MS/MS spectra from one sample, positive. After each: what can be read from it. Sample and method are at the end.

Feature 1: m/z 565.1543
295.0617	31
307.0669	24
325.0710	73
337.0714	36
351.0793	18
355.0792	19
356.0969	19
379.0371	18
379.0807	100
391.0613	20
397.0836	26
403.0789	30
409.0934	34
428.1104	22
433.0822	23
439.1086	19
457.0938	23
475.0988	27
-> The ion is C26H29O14+. Confidence 0.99. Retention time: 2.9 min.
Peak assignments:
- 295.0617: C17H11O5+
- 307.0669: C11H15O10+
- 325.0710: C18H13O6+
- 337.0714: C19H13O6+
- 351.0793: C9H19O14+
- 355.0792: C19H15O7+
- 403.0789: C23H15O7+
- 439.1086: C16H23O14+
- 457.0938: C19H21O13+
- 475.0988: C26H19O9+

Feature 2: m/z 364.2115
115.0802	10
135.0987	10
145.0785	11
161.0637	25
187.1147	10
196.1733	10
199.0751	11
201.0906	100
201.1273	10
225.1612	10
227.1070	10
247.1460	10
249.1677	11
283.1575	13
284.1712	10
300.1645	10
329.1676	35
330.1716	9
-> Best ion formula, uncertain: C20H30NO5+. Confidence 0.84. Retention time: 4.0 min.
Peak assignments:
- 199.0751: C13H11O2+
- 201.0906: C13H13O2+
- 201.1273: C14H17O+
- 247.1460: C19H19+
- 249.1677: C12H25O5+

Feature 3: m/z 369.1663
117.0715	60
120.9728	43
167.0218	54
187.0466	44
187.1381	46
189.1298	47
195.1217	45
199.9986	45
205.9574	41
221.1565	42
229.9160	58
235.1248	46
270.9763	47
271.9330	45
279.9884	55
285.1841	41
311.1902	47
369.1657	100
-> Best ion formula, uncertain: C20H26NaO5+. This ion alone may not settle the call. Much of the strong signal is not assigned to this ion. Retention time: 4.0 min.

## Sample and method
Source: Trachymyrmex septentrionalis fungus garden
Acquired on: maXis
Study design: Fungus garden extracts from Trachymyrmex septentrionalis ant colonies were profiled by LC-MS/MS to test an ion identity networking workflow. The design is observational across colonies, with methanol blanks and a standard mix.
Material: fungus garden
Latitude and longitude as deposited: 30.34 N, 84.25 W
Method: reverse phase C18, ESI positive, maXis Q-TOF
Extract: dichloromethane-methanol 2:1
Study: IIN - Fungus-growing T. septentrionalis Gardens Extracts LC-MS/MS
